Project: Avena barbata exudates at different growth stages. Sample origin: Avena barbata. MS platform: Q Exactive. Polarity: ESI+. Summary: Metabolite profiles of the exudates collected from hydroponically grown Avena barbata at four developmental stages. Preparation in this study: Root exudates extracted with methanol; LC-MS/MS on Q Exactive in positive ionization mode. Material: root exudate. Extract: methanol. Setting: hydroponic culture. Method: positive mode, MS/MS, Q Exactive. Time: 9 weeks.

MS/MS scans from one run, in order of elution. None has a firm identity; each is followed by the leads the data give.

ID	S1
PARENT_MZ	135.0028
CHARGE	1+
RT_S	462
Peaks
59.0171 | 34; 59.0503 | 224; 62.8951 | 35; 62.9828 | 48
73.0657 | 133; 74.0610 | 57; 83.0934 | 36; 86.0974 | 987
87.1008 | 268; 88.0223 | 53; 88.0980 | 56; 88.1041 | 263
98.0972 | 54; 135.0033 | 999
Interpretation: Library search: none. No formula scored well.

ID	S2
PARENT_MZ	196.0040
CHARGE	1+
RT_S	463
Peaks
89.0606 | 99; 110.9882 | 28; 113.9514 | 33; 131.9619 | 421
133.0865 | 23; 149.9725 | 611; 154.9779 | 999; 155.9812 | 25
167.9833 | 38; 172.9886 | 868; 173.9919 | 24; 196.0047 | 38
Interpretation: Reads as inorganic or metal-containing ion. (p = 0.80)

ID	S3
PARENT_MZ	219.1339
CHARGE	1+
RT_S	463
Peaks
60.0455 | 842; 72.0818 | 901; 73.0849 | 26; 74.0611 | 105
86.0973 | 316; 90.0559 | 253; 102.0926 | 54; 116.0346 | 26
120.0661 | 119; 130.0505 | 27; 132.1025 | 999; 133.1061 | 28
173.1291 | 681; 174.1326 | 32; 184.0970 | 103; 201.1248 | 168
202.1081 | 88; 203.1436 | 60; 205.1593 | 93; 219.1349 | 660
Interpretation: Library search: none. No formula scored well. Low-mass fragments fit 173.1291 C8H17N2O2+, 132.1025 C6H14NO2+, 120.0661 C4H10NO3+, 90.0559 C3H8NO2+, 86.0973 C5H12N+, 74.0611 C3H8NO+, 72.0818 C4H10N+.

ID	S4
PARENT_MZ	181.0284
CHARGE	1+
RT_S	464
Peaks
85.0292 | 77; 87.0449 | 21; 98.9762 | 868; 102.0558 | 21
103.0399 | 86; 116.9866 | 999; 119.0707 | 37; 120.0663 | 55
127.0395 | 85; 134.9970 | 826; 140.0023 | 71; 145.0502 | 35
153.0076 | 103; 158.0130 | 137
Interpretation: Likely calcium adduct ion: CaC6H9N2O2+. (p = 0.89)

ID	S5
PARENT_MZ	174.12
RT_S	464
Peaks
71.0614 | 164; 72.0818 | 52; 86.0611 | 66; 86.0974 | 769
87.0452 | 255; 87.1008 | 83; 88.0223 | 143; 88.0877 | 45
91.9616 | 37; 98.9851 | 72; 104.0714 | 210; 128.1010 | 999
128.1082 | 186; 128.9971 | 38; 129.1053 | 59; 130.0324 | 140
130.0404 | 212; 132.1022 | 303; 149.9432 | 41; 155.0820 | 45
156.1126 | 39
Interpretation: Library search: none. No formula scored well.

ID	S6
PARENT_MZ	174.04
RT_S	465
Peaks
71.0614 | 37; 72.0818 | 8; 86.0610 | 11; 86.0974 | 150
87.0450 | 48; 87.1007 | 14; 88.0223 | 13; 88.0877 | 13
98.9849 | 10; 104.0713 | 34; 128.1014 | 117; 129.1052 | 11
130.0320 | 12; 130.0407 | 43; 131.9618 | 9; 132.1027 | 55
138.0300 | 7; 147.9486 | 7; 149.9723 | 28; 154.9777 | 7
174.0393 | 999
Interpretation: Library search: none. No formula scored well. Low-mass fragments fit 87.0450 C4H7O2+, 86.0610 C4H8NO+.

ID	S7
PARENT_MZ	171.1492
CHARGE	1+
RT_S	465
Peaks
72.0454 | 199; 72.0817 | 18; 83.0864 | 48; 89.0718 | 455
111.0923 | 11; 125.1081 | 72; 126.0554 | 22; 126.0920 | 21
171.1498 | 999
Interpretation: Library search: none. No formula scored well. Low-mass fragments fit 125.1081 C7H13N2+, 89.0718 C3H9N2O+, 83.0864 C6H11+, 72.0454 C3H6NO+.

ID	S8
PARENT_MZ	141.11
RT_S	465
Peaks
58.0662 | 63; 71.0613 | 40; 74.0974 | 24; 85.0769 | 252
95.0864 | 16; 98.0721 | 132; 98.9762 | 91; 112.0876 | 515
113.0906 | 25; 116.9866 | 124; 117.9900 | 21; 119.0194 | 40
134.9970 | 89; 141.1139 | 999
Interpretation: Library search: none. No formula scored well.

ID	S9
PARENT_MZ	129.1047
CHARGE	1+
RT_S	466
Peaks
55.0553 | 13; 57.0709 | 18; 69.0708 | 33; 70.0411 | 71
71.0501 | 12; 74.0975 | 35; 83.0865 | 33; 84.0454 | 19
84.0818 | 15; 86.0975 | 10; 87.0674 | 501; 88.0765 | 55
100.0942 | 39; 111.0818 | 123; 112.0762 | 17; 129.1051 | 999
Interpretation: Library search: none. No formula scored well. Low-mass fragments fit 88.0765 C4H10NO+, 83.0865 C6H11+, 74.0975 C4H12N+, 69.0708 C5H9+.

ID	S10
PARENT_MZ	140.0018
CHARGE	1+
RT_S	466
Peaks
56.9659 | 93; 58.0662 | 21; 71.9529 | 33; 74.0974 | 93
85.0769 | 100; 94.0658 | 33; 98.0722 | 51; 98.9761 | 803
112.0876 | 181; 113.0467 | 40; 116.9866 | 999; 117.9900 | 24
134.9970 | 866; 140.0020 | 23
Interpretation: Reads as inorganic or metal-containing ion. (p = 0.80)

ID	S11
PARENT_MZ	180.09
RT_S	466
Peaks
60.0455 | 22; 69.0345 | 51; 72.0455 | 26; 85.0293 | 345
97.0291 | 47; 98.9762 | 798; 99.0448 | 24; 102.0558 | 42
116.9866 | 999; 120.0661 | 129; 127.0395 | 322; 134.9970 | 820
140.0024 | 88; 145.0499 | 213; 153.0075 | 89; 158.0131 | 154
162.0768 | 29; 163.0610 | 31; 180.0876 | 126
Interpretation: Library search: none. No formula scored well.

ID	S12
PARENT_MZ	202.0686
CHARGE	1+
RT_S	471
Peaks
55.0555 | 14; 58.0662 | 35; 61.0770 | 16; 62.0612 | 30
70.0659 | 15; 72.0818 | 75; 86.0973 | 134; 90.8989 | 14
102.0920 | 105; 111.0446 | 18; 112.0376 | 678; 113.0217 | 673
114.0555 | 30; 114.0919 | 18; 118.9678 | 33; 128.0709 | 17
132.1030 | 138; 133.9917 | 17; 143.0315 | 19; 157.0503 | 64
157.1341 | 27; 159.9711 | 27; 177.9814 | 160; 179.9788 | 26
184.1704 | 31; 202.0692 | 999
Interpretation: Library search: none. No formula scored well. Low-mass fragments fit 102.0920 C5H12NO+, 72.0818 C4H10N+.

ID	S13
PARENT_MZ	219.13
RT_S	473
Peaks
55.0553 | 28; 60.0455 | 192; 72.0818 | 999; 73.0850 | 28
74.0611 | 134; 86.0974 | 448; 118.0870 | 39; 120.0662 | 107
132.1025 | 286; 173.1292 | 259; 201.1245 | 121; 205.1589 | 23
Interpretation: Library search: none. No formula scored well. Low-mass fragments fit 86.0974 C5H12N+, 74.0611 C3H8NO+, 72.0818 C4H10N+.

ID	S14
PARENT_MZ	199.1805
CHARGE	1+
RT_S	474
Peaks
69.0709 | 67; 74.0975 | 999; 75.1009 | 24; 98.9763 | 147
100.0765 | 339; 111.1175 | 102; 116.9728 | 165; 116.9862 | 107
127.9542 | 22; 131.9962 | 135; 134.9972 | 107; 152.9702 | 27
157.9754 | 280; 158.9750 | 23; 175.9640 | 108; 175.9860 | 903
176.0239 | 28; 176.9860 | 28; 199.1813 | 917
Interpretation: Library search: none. No formula scored well. Low-mass fragments fit 111.1175 C8H15+, 100.0765 C5H10NO+, 74.0975 C4H12N+, 69.0709 C5H9+.

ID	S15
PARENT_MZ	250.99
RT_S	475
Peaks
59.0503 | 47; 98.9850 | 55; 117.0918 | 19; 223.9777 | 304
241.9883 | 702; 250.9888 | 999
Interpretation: Reads as inorganic or metal-containing ion. (p = 0.80)
